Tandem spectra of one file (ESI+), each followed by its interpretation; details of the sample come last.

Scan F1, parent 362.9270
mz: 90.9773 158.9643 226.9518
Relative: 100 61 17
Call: Reads as salt cluster ion (C5H5O10Na6+). Retention time: 7.5 min.

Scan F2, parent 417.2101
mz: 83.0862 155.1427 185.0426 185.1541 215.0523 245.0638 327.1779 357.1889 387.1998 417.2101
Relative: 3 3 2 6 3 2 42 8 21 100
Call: Ion C18H34NaO9+, likely [M+Na]+ of C18H34O9; structure open. This ion alone may not settle the call. Retention time: 9.4 min.
Peaks:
  83.0862 C6H11+
  155.1427 C10H19O+
  185.0426 C6H10NaO5+
  185.1541 C11H21O2+
  245.0638 C8H14NaO7+ (loss of C10H20O2)
  327.1779 C15H28NaO6+ (loss of C3H6O3)
  357.1889 C16H30NaO7+ (loss of C2H4O2)
  387.1998 C17H32NaO8+ (loss of CH2O)
  417.2101 precursor

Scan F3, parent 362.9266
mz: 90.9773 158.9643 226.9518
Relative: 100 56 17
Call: Reads as salt cluster ion (C5H5O10Na6+). Retention time: 6.8 min.

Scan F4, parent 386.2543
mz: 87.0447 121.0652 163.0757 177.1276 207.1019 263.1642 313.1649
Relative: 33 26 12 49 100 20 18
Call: [M+NH4]+ of C20H32O6, probably Cc1cc(CCC(=O)OCCOCCOCCO)cc(C(C)(C)C)c1O. Class: Benzene and substituted derivatives. Retention time: 7.3 min.
Peaks:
  87.0447 C4H7O2+
  121.0652 C8H9O+
  163.0757 C10H11O2+
  177.1276 C12H17O+ (*Cc1cc(C)c(O)c(C(C)(C)C)c1)
  207.1019 C12H15O3+ (loss of C8H21NO3)
  313.1649 C16H25O6+ (*c1cc(CCC(=O)OCCOCCOCCO)cc(C)c1O)
Candidates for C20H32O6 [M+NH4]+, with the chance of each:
  Cc1cc(CCC(=O)OCCOCCOCCO)cc(C(C)(C)C)c1O (80%)
  something else (20%)

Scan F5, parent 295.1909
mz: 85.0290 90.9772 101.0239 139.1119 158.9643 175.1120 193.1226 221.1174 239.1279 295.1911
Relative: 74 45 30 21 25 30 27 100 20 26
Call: Ion C17H27O4+, likely [M+H]+ of C17H26O4; structure open. Retention time: 8.2 min.
Peaks:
  85.0290 C4H5O2+
  101.0239 C4H5O3+ (loss of C13H22O)
  139.1119 C9H15O+ (loss of C8H12O3)
  175.1120 C12H15O+ (loss of C5H12O3)
  193.1226 C12H17O2+ (loss of C5H10O2)
  221.1174 C13H17O3+ (loss of C4H10O)
  239.1279 C13H19O4+ (loss of C4H8)
  295.1911 precursor

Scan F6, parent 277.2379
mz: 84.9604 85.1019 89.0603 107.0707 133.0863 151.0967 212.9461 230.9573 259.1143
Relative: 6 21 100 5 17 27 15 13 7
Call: [M+H]+ of C15H32O4, probably 2-[2-(2-nonoxyethoxy)ethoxy]ethanol, CCCCCCCCCOCCOCCOCCO. Class: Organooxygen compounds. Retention time: 8.7 min.
Peaks:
  85.1019 C6H13+ (*CCCCCC)
  107.0707 C4H11O3+ (*OCCOCCO)
  151.0967 C6H15O4+ (*OCCOCCOCCO)
Candidates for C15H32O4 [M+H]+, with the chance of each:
  2-[2-(2-nonoxyethoxy)ethoxy]ethanol, CCCCCCCCCOCCOCCOCCO (72%)
  2-[2-[2-(2-methyloctoxy)ethoxy]ethoxy]ethanol, CCCCCCC(C)COCCOCCOCCO (3%)
  something else (25%)

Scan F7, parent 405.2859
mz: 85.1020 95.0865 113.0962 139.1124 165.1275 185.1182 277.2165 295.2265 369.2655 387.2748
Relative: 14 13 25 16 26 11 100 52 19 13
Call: A weak lead: MG 18:1;O3, C21H40O7, [M+H]+. Retention time: 6.5 min.
Peaks:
  85.1020 C6H13+
  95.0865 C7H11+
  113.0962 C7H13O+
  139.1124 C9H15O+
  165.1275 C11H17O+
  185.1182 C10H17O3+
  277.2165 C18H29O2+ (loss of C3H12O5)
  369.2655 C21H37O5+ (loss of 2 H2O)
  387.2748 C21H39O6+ (loss of H2O)

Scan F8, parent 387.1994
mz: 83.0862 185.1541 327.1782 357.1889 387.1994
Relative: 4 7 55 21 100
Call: Best ion formula, uncertain: C17H32NaO8+. Retention time: 9.4 min.
Peaks:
  83.0862 C6H11+
  185.1541 C11H21O2+
  327.1782 C15H28NaO6+ (loss of C2H4O2)
  357.1889 C16H30NaO7+ (loss of CH2O)
  387.1994 precursor

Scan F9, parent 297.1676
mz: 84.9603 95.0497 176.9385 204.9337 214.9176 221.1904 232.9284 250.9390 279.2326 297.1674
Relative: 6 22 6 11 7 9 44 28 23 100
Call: Reads as inorganic or metal-containing ion. A better scan would help confirm this. Retention time: 9.1 min.

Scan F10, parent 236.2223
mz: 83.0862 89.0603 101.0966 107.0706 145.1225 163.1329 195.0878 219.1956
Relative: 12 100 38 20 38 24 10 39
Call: [M+NH4]+ of C12H26O3, probably 1-[2-(2-butoxyethoxy)ethoxy]butane, CCCCOCCOCCOCCCC. Retention time: 8.4 min.
Peaks:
  83.0862 C6H11+ (loss of C6H19NO3)
  101.0966 C6H13O+ (*CCOCCCC)
  107.0706 C4H11O3+ (loss of C8H19N)
  163.1329 C8H19O3+ (*OCCOCCOCCCC)
  219.1956 C12H27O3+ (loss of NH3)
Candidates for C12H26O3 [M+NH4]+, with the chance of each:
  1-[2-(2-butoxyethoxy)ethoxy]butane, CCCCOCCOCCOCCCC (80%)
  something else (20%)

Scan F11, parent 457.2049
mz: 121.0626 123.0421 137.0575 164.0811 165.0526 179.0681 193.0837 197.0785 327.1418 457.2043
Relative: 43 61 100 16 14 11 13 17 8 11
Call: Ion C20H34NaO10+, likely [M+Na]+ of C20H34O10; structure open. Retention time: 8.3 min.
Peaks:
  121.0626 C6H10NaO+
  123.0421 C5H8NaO2+
  137.0575 C6H10NaO2+
  165.0526 C7H10NaO3+
  179.0681 C8H12NaO3+
  193.0837 C9H14NaO3+
  197.0785 C8H14NaO4+
  327.1418 C14H24NaO7+ (loss of C6H10O3)
  457.2043 precursor

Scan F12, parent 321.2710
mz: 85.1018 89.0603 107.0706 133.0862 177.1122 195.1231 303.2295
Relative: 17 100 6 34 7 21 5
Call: Fragments with one fitting formula: 107.0706 C4H11O3+, 89.0603 C4H9O2+, 85.1018 C6H13+. Retention time: 8.7 min.

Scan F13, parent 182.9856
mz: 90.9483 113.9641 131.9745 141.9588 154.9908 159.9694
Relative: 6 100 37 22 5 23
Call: Reads as inorganic or metal-containing ion. Retention time: 6.5 min.

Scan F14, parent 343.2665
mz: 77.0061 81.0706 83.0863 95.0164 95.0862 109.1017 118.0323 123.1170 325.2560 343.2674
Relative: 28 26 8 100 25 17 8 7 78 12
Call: Ion C20H39O2S+, likely [M+H]+ of C20H38O2S; structure open. Retention time: 8.5 min.
Peaks:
  77.0061 C2H5OS+
  81.0706 C6H9+
  83.0863 C6H11+
  95.0164 C2H7O2S+
  95.0862 C7H11+
  109.1017 C8H13+
  123.1170 C9H15+
  325.2560 C20H37OS+ (loss of H2O)
  343.2674 precursor
Candidates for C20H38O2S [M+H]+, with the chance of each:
  CCCCCC=CCC=CCCCCCCCCS(=O)CCO (in silico) (18%)
  something else (82%)

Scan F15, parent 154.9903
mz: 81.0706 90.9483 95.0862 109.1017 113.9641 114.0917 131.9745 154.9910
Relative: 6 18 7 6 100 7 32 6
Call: Reads as iron adduct ion (FeC4H7N2O+). Retention time: 8.3 min.

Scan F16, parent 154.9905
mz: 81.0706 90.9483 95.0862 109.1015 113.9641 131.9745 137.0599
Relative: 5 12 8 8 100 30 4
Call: Reads as iron adduct ion (FeC4H7N2O+). Retention time: 6.4 min.

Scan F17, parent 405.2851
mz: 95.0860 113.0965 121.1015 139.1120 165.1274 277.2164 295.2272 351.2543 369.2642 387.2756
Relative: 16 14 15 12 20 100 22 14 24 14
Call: A weak lead: MG 18:1;O3, C21H40O7, [M+H]+. Retention time: 7.0 min.
Peaks:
  95.0860 C7H11+
  113.0965 C7H13O+
  121.1015 C9H13+
  139.1120 C9H15O+
  165.1274 C11H17O+
  277.2164 C18H29O2+ (loss of C3H12O5)
  295.2272 C18H31O3+ (loss of C3H10O4)
  351.2543 C21H35O4+ (loss of 3 H2O)
  369.2642 C21H37O5+ (loss of 2 H2O)
  387.2756 C21H39O6+ (loss of H2O)

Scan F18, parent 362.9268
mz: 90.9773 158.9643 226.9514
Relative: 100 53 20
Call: Reads as inorganic or metal-containing ion. Retention time: 8.5 min.

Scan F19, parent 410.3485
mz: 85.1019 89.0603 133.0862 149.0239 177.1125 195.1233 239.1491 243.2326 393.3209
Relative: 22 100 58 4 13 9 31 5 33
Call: Tentatively 2-[2-[2-[2-(2-undecoxyethoxy)ethoxy]ethoxy]ethoxy]ethanol, CCCCCCCCCCCOCCOCCOCCOCCOCCO or a related isomer (C21H44O6, [M+NH4]+). Class: Organooxygen compounds. Retention time: 9.6 min.
Peaks:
  85.1019 C6H13+
  195.1233 C8H19O5+
  239.1491 C10H23O6+ (loss of C11H25N)
  393.3209 C21H45O6+ (loss of NH3)
Candidates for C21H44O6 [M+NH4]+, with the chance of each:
  2-[2-[2-[2-(2-undecoxyethoxy)ethoxy]ethoxy]ethoxy]ethanol, CCCCCCCCCCCOCCOCCOCCOCCOCCO (66%)
  CC(C)CCCCCCCCOCCOCCOCCOCCOCCO (5%)
  something else (29%)

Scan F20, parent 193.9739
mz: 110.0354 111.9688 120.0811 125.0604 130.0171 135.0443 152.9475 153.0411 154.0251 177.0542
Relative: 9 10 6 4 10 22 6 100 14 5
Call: Unassigned. Retention time: 9.4 min.

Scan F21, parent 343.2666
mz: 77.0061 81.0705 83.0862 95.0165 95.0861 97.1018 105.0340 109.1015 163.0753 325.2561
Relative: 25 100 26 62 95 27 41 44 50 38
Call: Ranked ion formulas (unconfirmed): C20H39O2S+, score 0.74. Assuming C20H39O2S+: fragment formulas: 325.2561 C20H37OS+, 109.1015 C8H13+, 97.1018 C7H13+, 95.0861 C7H11+, 95.0165 C2H7O2S+, 83.0862 C6H11+, 81.0705 C6H9+, 77.0061 C2H5OS+. Losses from the precursor: H2O to 325.2561. Retention time: 9.4 min.

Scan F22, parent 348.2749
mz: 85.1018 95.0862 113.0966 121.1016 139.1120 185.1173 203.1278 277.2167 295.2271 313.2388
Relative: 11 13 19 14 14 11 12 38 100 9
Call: A weak lead: FA 18:1;O3, C18H34O5, [M+NH4]+. Retention time: 7.5 min.
Peaks:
  85.1018 C6H13+
  95.0862 C7H11+
  113.0966 C7H13O+
  121.1016 C9H13+
  139.1120 C9H15O+
  185.1173 C10H17O3+ (loss of C8H21NO2)
  203.1278 C10H19O4+ (loss of C8H19NO)
  277.2167 C18H29O2+ (loss of H9NO3)
  295.2271 C18H31O3+ (loss of 2 H2O + NH3)
  313.2388 C18H33O4+ (loss of H2O + NH3)

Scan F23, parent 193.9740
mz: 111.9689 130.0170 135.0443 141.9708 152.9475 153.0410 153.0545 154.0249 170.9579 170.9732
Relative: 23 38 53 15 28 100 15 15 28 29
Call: Reads as inorganic or metal-containing ion. A better scan would help confirm this. Retention time: 6.1 min.

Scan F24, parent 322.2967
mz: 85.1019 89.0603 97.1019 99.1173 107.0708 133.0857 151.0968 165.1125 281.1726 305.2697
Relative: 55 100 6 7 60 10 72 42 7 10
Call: Tentatively 2-[2-(2-undecoxyethoxy)ethoxy]ethanol, CCCCCCCCCCCOCCOCCOCCO or a related isomer (C17H36O4, [M+NH4]+). Class: Organooxygen compounds. Retention time: 9.6 min.
Peaks:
  85.1019 C6H13+
  97.1019 C7H13+
  99.1173 C7H15+
  107.0708 C4H11O3+
  151.0968 C6H15O4+ (loss of C11H25N)
  165.1125 C7H17O4+ (loss of C10H23N)
  305.2697 C17H37O4+ (loss of NH3)
Candidates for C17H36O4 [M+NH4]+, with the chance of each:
  2-[2-(2-undecoxyethoxy)ethoxy]ethanol, CCCCCCCCCCCOCCOCCOCCO (66%)
  2-[2-[2-(9-methyldecoxy)ethoxy]ethoxy]ethanol, CC(C)CCCCCCCCOCCOCCOCCO (7%)
  something else (27%)

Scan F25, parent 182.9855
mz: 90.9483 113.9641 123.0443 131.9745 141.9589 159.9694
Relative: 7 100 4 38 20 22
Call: Reads as inorganic or metal-containing ion. Retention time: 6.9 min.

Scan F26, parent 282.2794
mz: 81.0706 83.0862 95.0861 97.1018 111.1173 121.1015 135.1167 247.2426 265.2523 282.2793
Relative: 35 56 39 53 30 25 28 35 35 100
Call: A weak lead: FA 18:1 amide, C18H35NO, [M+H]+. Retention time: 9.2 min.
Peaks:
  81.0706 C6H9+
  83.0862 C6H11+ (loss of C12H25NO)
  95.0861 C7H11+ (loss of C11H25NO)
  97.1018 C7H13+ (loss of C11H23NO)
  111.1173 C8H15+ (loss of C10H21NO)
  121.1015 C9H13+ (loss of C9H23NO)
  135.1167 C10H15+ (loss of C8H21NO)
  247.2426 C18H31+ (loss of H2O + NH3)
  282.2793 precursor

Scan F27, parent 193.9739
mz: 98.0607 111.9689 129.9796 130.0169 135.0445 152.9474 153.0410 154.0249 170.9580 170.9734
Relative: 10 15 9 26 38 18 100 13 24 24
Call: No confident match or formula. Retention time: 7.6 min.

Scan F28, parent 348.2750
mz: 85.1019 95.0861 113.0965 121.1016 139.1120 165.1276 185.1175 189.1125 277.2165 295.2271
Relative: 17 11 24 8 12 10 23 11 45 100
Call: A weak lead: FA 18:1;O3, C18H34O5, [M+NH4]+. Retention time: 6.9 min.
Peaks:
  85.1019 C6H13+
  95.0861 C7H11+
  113.0965 C7H13O+
  121.1016 C9H13+
  139.1120 C9H15O+
  165.1276 C11H17O+ (loss of C7H21NO4)
  185.1175 C10H17O3+ (loss of C8H21NO2)
  189.1125 C9H17O4+ (loss of C9H21NO)
  277.2165 C18H29O2+ (loss of H9NO3)
  295.2271 C18H31O3+ (loss of 2 H2O + NH3)

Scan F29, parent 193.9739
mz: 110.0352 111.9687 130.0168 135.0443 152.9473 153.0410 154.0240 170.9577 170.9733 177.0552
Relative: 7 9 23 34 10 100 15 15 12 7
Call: Not annotated. Retention time: 8.8 min.

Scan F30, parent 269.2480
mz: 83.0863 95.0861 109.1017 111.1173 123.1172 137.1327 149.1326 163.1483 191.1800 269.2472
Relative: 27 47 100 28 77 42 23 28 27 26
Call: Ion C17H33O2+, likely [M+H]+ of C17H32O2; structure open. Retention time: 9.5 min.
Peaks:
  83.0863 C6H11+ (loss of C11H22O2)
  95.0861 C7H11+ (loss of C10H22O2)
  109.1017 C8H13+ (loss of C9H20O2)
  111.1173 C8H15+ (loss of C9H18O2)
  123.1172 C9H15+ (loss of C8H18O2)
  137.1327 C10H17+ (loss of C7H16O2)
  191.1800 C14H23+ (loss of C3H10O2)
  269.2472 precursor

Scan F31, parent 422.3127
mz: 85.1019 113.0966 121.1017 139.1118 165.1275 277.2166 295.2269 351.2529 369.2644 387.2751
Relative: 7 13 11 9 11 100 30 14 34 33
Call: A weak lead: MG 18:1;O3, C21H40O7, [M+NH4]+. Retention time: 6.4 min.
Peaks:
  85.1019 C6H13+
  113.0966 C7H13O+
  121.1017 C9H13+
  139.1118 C9H15O+
  165.1275 C11H17O+
  277.2166 C18H29O2+ (loss of C3H15NO5)
  295.2269 C18H31O3+ (loss of C3H13NO4)
  351.2529 C21H35O4+ (loss of H9NO3)
  369.2644 C21H37O5+ (loss of 2 H2O + NH3)
  387.2751 C21H39O6+ (loss of H2O + NH3)

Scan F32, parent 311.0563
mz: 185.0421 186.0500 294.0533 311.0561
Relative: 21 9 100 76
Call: Ranked ion formulas (unconfirmed): C18H15OS2+, score 0.28; C12H16NaO6S+, score 0.16. Retention time: 9.0 min.

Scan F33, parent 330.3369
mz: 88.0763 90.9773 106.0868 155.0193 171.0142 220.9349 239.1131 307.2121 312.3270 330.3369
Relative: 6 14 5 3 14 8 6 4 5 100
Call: Best ion formula, uncertain: C20H44NO2+. Retention time: 9.3 min.

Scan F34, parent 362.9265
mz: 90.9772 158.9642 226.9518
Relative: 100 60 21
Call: Reads as inorganic or metal-containing ion. Retention time: 9.1 min.

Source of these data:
MS platform: Q Exactive
Run type: blank
Method: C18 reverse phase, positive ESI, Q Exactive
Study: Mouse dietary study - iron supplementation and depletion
Tags: Dietary study, iron, metals
